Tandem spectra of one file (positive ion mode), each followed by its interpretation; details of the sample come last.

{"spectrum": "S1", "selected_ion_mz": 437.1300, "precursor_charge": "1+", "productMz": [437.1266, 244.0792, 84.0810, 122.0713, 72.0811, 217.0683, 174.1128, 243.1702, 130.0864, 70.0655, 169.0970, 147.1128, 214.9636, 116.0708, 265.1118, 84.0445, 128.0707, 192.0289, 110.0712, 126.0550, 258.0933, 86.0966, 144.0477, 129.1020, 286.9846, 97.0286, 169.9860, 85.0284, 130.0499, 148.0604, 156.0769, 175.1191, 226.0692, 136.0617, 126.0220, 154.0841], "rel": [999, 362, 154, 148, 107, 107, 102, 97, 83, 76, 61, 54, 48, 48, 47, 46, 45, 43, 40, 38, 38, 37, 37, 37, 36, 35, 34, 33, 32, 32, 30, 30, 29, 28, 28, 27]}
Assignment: Small ions: 130.0499 C5H8NO3+, 116.0708 C5H10NO2+, 86.0966 C5H12N+, 85.0284 C4H5O2+, 84.0810 C5H10N+, 84.0445 C4H6NO+, 72.0811 C4H10N+, 70.0655 C4H8N+. Formula candidates: C18H21N4O9+ (90% of fragment height); C19H25N4O4S2+ (100% of fragment height). Observed at 0.3 min.

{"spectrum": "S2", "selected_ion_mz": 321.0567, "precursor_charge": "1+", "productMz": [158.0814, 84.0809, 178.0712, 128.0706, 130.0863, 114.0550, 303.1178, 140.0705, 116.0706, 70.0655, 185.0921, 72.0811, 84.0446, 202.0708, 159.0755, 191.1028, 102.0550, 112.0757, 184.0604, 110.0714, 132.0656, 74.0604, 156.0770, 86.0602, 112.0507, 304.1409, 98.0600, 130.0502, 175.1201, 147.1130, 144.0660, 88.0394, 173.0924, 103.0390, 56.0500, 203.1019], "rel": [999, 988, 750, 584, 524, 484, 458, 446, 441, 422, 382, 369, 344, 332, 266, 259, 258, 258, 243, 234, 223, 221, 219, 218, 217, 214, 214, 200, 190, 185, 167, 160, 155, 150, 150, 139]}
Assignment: Small ions: 132.0656 C5H10NO3+, 130.0502 C5H8NO3+, 116.0706 C5H10NO2+, 114.0550 C5H8NO2+, 103.0390 C4H7O3+, 102.0550 C4H8NO2+, 88.0394 C3H6NO2+, 86.0602 C4H8NO+, 84.0809 C5H10N+, 84.0446 C4H6NO+, 74.0604 C3H8NO+, 72.0811 C4H10N+, 70.0655 C4H8N+, 56.0500 C3H6N+. Formula candidates: C10H13N2O10+ (87% of fragment height). Observed at 0.3 min.

{"spectrum": "S3", "selected_ion_mz": 352.1236, "precursor_charge": "1+", "productMz": [179.0340, 316.1024, 196.0604, 151.0391, 178.0500, 84.0810, 182.0449, 150.0551, 110.0714, 70.0655, 60.0449, 72.0812, 238.0709, 86.0966, 334.1123, 274.0916, 197.0443, 85.0285, 138.0552, 130.0863, 180.0372, 130.0499, 84.0446, 118.0863, 126.0550, 121.0284, 132.1018, 215.1392, 256.0809, 168.0653, 156.0767, 235.1193, 136.0392, 116.0709, 167.0340, 134.0600], "rel": [999, 473, 426, 412, 333, 296, 257, 250, 249, 226, 226, 194, 177, 175, 172, 160, 146, 145, 142, 133, 130, 130, 127, 126, 117, 115, 115, 111, 109, 97, 95, 93, 92, 91, 85, 85], "assignment": ["C9H7O4+", "C13H18NO8+", "", "C8H7O3+", "C9H8NO3+", "C5H10N+", "C8H8NO4+", "C8H8NO2+", "", "C4H8N+", "C2H6NO+", "C4H10N+", "C11H12NO5+", "C5H12N+", "C13H20NO9+", "C11H16NO7+", "", "C4H5O2+", "C7H8NO2+", "C6H12NO2+", "", "C5H8NO3+", "C4H6NO+", "C5H12NO2+", "C6H8NO2+", "C7H5O2+", "C6H14NO2+", "", "C11H14NO6+", "C8H10NO3+", "", "C10H19O6+", "C7H6NO2+", "C5H10NO2+", "C8H7O4+", "C8H8NO+"]}
Assignment: [M+H]+ of C13H21NO10; a weak lead is N-Acetyl-9-O-acetylneuraminic acid, CC(=O)NC1C(O)CC(O)(C(=O)O)OC1C(O)C(O)COC(C)=O or something close to it. Confidence 0.50. Observed at 0.4 min.
Chance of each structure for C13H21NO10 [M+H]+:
0.38 N-Acetyl-9-O-acetylneuraminic acid, CC(=O)NC1C(O)CC(O)(C(=O)O)OC1C(O)C(O)COC(C)=O
0.07 7-O-Acetyl-N-acetylneuraminic acid, CC(=O)NC1C(O)CC(O)(C(=O)O)OC1C(OC(C)=O)C(O)CO
0.04 CC(=O)OCC(O)C(O)C1OC(O)(C(=O)O)CC(O)(C(C)=O)C1N
0.04 CC(=O)NC1C(OC(C)=O)CC(O)(C(=O)O)OC1C(O)C(O)CO
0.47 other

{"spectrum": "S4", "selected_ion_mz": 235.1184, "precursor_charge": "1+", "productMz": [235.1193, 126.0550, 138.0551, 110.0713, 144.0656, 86.0966, 186.0761, 70.0655, 84.0446, 87.0998, 204.0869, 190.1438, 84.0809, 168.0656, 60.0449, 162.1027, 98.0602, 166.0612, 72.0811, 74.0603, 96.0445, 116.0706, 216.1233, 207.1244, 127.0389, 97.0285, 130.0864, 188.1286, 88.0393, 102.0551, 87.0441, 216.0888, 129.1023, 156.0768, 95.0604, 82.0526], "rel": [999, 409, 330, 240, 226, 203, 147, 146, 141, 135, 110, 94, 91, 78, 77, 73, 63, 58, 53, 46, 46, 39, 39, 37, 34, 33, 26, 23, 22, 22, 21, 20, 20, 19, 19, 19], "assignment": ["C11H15N4O2+ precursor", "C6H8NO2+", "C7H8NO2+", "C5H8N3+ histidine immonium", "", "C5H12N+", "", "C4H8N+ pyrrolinium (proline/pyrrolidine immonium)", "C4H6NO+", "", "", "", "C5H10N+", "", "C2H6NO+", "C9H12N3+", "C5H8NO+", "C7H8N3O2+", "C4H10N+", "C3H8NO+", "C5H6NO+", "C5H10NO2+", "", "C10H15N4O+", "", "C5H5O2+", "C6H12NO2+", "", "C3H6NO2+", "C4H8NO2+", "C4H7O2+", "", "", "C6H10N3O2+", "C5H7N2+", ""]}
Assignment: [M+H]+ of C11H14N4O2, probably Cyclo(his-pro), O=C1C(Cc2cnc[nH]2)N=C(O)C2CCCN12. Confidence 0.76. Observed at 0.4 min.
Chance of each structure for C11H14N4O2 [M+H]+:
0.76 Cyclo(his-pro), O=C1C(Cc2cnc[nH]2)N=C(O)C2CCCN12
0.24 other

{"spectrum": "S5", "selected_ion_mz": 301.1400, "precursor_charge": "1+", "productMz": [243.1702, 70.0655, 84.0809, 116.0706, 86.0966, 72.0811, 110.0714, 185.0919, 150.0914, 130.0864, 121.0649, 128.0707, 203.1026, 199.0711, 129.1021, 84.0446, 170.0477, 187.1075, 169.1334, 282.1334, 100.0757, 114.0550, 173.0923, 283.1337, 196.1091, 141.0657, 86.0603, 158.0929, 171.1122, 140.0710, 81.0337, 132.1016, 284.1151, 102.0550, 115.0863, 87.0441], "rel": [999, 736, 371, 355, 163, 162, 151, 151, 137, 125, 118, 117, 115, 113, 96, 94, 93, 89, 84, 83, 79, 76, 71, 70, 69, 67, 66, 64, 57, 57, 56, 56, 54, 51, 51, 51], "assignment": ["", "C4H8N+", "C5H10N+", "C5H10NO2+", "C5H12N+", "C4H10N+", "", "C8H13N2O3+", "C9H12NO+", "C6H12NO2+", "C8H9O+", "C6H10NO2+", "C8H15N2O4+", "C8H11N2O4+", "C6H13N2O+", "C4H6NO+", "", "C8H15N2O3+", "C9H17N2O+", "", "C5H10NO+", "C5H8NO2+", "C7H13N2O3+", "", "", "C6H9N2O2+", "C4H8NO+", "", "C8H15N2O2+", "C7H10NO2+", "C5H5O+", "C6H14NO2+", "C13H18NO6+", "C4H8NO2+", "C5H11N2O+", "C4H7O2+"]}
Assignment: Tentative composition C13H21N2O6+. Confidence 0.77. Observed at 0.4 min.

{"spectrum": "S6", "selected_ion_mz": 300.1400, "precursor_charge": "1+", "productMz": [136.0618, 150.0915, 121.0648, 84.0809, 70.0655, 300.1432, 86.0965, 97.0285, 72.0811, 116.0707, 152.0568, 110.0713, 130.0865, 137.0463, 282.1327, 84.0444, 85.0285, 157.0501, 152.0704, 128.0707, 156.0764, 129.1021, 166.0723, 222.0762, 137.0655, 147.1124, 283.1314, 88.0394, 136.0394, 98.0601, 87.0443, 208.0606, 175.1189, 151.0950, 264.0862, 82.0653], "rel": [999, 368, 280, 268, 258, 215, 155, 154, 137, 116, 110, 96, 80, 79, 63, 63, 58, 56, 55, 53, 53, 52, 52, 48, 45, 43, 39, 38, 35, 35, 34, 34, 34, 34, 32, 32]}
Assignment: Small ions: 116.0707 C5H10NO2+, 86.0965 C5H12N+, 85.0285 C4H5O2+, 84.0809 C5H10N+, 84.0444 C4H6NO+, 72.0811 C4H10N+, 70.0655 C4H8N+. Observed at 0.4 min.

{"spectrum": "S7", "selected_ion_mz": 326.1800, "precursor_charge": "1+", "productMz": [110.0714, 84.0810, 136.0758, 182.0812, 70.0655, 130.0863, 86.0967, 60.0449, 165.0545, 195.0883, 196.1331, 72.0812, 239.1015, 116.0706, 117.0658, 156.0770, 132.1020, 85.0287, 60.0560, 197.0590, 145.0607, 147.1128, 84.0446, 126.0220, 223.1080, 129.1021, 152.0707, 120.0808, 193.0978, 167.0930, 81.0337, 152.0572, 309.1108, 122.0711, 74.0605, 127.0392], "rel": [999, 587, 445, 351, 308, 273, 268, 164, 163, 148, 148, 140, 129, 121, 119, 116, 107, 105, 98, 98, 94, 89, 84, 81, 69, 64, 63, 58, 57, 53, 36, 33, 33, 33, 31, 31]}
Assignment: Small ions: 120.0808 C8H10N+, 116.0706 C5H10NO2+, 86.0967 C5H12N+, 85.0287 C4H5O2+, 84.0810 C5H10N+, 84.0446 C4H6NO+, 72.0812 C4H10N+, 70.0655 C4H8N+, 60.0449 C2H6NO+. Observed at 0.5 min.

{"spectrum": "S8", "selected_ion_mz": 362.1941, "precursor_charge": "1+", "productMz": [86.0965, 187.1441, 215.1391, 72.0811, 84.0808, 74.0604, 120.0657, 70.0655, 201.1230, 278.1131, 143.1178, 84.0444, 197.1289, 102.0550, 86.0350, 101.0710, 110.0712, 148.0605, 130.0862, 196.1446, 116.0706, 60.0561, 243.1341, 147.0766, 188.1476, 56.0500, 149.0231, 231.0978, 87.0997, 131.1177, 225.1234, 130.0506, 129.1015, 57.0705, 304.0918, 88.0394], "rel": [999, 879, 367, 218, 212, 191, 177, 170, 158, 155, 139, 133, 126, 124, 121, 114, 112, 92, 91, 89, 74, 72, 71, 70, 69, 68, 67, 66, 65, 61, 59, 53, 39, 38, 37, 37], "assignment": ["C5H12N+", "C9H19N2O2+", "C10H19N2O3+", "C4H10N+", "C5H10N+", "C3H8NO+", "C4H10NO3+", "C4H8N+", "C9H17N2O3+", "C13H16N3O4+", "C7H15N2O+", "C4H6NO+", "C10H17N2O2+", "C4H8NO2+", "", "C4H9N2O+", "C5H8N3+", "C5H10NO4+", "C6H12NO2+", "C10H18N3O+", "C5H10NO2+", "", "C11H19N2O4+", "C5H11N2O3+", "", "C3H6N+", "C8H5O3+", "C9H15N2O5+", "", "C6H15N2O+", "C11H17N2O3+", "C5H8NO3+", "", "", "", ""]}
Assignment: [M+H]+ of C15H27N3O7; a weak lead is Leu-Thr-Glu, CC(C)CC(N)C(=O)NC(C(=O)NC(CCC(=O)O)C(=O)O)C(C)O or something close to it. Confidence 0.51. Observed at 0.6 min.
Chance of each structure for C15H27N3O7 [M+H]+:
0.09 Leu-Glu-Thr, CC(C)CC(N)C(=O)NC(CCC(=O)O)C(=O)NC(C(=O)O)C(C)O
0.05 Ile-Glu-Thr, CCC(C)C(N)C(=O)NC(CCC(=O)O)C(=O)NC(C(=O)O)C(C)O
0.04 Leu-Thr-Glu, CC(C)CC(N)C(=O)NC(C(=O)NC(CCC(=O)O)C(=O)O)C(C)O
0.82 other

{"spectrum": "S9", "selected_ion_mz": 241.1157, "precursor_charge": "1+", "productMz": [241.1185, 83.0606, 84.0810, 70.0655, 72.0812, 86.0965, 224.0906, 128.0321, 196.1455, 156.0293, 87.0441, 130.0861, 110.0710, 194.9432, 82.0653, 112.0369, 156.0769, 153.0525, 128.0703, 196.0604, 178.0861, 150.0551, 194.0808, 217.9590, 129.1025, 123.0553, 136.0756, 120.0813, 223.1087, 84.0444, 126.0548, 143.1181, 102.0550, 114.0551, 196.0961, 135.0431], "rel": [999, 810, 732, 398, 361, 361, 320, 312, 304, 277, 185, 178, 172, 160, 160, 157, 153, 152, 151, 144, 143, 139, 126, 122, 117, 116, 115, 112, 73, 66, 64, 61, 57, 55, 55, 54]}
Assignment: Precursor loses NH3 to 224.0906. Small ions: 114.0551 C5H8NO2+, 102.0550 C4H8NO2+, 87.0441 C4H7O2+, 86.0965 C5H12N+, 84.0810 C5H10N+, 84.0444 C4H6NO+, 83.0606 C4H7N2+, 82.0653 C5H8N+, 72.0812 C4H10N+, 70.0655 C4H8N+. Formula candidates: C9H18N2NaO4+ (83% of fragment height). Observed at 0.6 min.

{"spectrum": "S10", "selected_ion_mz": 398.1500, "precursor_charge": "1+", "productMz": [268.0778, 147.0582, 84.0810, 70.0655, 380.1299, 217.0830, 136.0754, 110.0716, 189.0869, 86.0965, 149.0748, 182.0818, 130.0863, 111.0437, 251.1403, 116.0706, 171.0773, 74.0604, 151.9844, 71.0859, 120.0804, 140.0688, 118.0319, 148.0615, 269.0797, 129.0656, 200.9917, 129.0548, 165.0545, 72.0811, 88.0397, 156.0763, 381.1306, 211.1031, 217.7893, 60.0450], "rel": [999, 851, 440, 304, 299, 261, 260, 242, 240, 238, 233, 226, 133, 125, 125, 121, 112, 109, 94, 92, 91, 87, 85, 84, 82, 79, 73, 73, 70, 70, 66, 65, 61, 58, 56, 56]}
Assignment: Small ions: 156.0763 C6H10N3O2+, 129.0656 C5H9N2O2+, 120.0804 C8H10N+, 116.0706 C5H10NO2+, 88.0397 C3H6NO2+, 86.0965 C5H12N+, 84.0810 C5H10N+, 74.0604 C3H8NO+, 72.0811 C4H10N+, 71.0859 C5H11+, 70.0655 C4H8N+, 60.0450 C2H6NO+. Observed at 0.7 min.

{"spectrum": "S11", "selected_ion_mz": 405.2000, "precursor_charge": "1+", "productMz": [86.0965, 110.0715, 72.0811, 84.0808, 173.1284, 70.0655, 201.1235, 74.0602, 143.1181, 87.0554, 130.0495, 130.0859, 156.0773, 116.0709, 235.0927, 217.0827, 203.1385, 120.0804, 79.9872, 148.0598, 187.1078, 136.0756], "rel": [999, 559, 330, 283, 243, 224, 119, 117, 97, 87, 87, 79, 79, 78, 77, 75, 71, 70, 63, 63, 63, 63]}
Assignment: Small ions: 130.0495 C5H8NO3+, 120.0804 C8H10N+, 116.0709 C5H10NO2+, 87.0554 C3H7N2O+, 86.0965 C5H12N+, 84.0808 C5H10N+, 74.0602 C3H8NO+, 72.0811 C4H10N+, 70.0655 C4H8N+. Observed at 0.7 min.

{"spectrum": "S12", "selected_ion_mz": 254.1016, "precursor_charge": "1+", "productMz": [140.0343, 166.0864, 254.1016, 120.0808, 60.0449, 195.1124, 69.0703, 213.9222, 84.0810, 141.0377, 112.0394, 207.1121, 70.0654, 97.0647, 167.0894, 86.0965, 130.0862, 121.0841, 57.0704, 73.0652], "rel": [999, 357, 309, 268, 232, 110, 97, 88, 73, 67, 67, 67, 48, 37, 36, 35, 34, 33, 32, 31], "assignment": ["C6H6NO3+", "C9H12NO2+", "C12H16NO5+ precursor", "C8H10N+", "C2H6NO+", "", "C5H9+", "", "C5H10N+", "", "C5H6NO2+", "", "C4H8N+", "", "", "", "", "", "", ""]}
Assignment: Likely formula C12H15NO5 ([M+H]+, ion C12H16NO5+). Confidence 0.87. Observed at 1.0 min.

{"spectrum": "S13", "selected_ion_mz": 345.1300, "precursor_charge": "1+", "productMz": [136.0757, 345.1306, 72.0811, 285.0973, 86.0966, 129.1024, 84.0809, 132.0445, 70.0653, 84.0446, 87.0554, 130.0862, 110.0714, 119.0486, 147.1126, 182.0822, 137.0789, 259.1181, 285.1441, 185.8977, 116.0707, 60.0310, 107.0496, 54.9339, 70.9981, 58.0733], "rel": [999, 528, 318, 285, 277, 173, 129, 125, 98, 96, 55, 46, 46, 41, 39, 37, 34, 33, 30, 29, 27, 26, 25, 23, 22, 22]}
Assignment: Small ions: 87.0554 C3H7N2O+, 86.0966 C5H12N+, 84.0809 C5H10N+, 84.0446 C4H6NO+, 72.0811 C4H10N+, 70.0653 C4H8N+. Formula candidates: C14H21N2O8+ (91% of fragment height). Observed at 1.3 min.

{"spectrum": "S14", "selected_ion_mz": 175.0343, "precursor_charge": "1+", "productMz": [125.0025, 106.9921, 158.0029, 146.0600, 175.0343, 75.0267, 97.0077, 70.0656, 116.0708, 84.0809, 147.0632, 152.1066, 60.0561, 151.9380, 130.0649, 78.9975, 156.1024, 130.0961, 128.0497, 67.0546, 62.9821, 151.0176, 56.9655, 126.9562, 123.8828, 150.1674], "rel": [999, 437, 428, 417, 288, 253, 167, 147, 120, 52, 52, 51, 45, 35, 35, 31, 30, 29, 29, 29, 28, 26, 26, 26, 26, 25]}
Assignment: No annotation. Observed at 1.5 min.

{"spectrum": "S15", "selected_ion_mz": 656.3200, "precursor_charge": "1+", "productMz": [126.0549, 204.0871, 138.0548, 233.1500, 168.0656, 84.0445, 74.0603, 186.0757, 144.0656, 187.1450, 132.1013, 70.0653, 201.2246, 641.6663, 328.0411, 205.0899, 116.0471, 54.0414], "rel": [999, 806, 761, 694, 269, 268, 236, 230, 116, 97, 72, 59, 55, 51, 49, 49, 42, 37], "assignment": ["C6H8NO2+", "", "C7H8NO2+", "", "C8H10NO3+", "C4H6NO+", "C3H8NO+", "", "C6H10NO3+", "", "C6H14NO2+", "C4H8N+", "", "", "", "", "C6H7NNa+", ""]}
Assignment: Tentative composition C26H47N7NaO11+. This ion alone may not settle the call. Confidence 0.66. Observed at 1.5 min.

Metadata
Organism or sample type: Mus musculus
Mass spectrometer: Q Exactive
Study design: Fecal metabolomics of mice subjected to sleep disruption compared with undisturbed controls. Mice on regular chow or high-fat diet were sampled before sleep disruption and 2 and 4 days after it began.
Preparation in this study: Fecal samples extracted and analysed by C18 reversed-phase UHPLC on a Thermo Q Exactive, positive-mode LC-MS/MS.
Method: C18 RP UHPLC, Q Exactive, positive mode
Strain: C57BL/6N
Latitude and longitude as deposited: 42.06 N, 87.67 W
Material: feces
Treatment: control (no sleep disruption)
Medium: regular chow diet
Time: day 4 of sleep disruption
Study: ONR MouseStudy
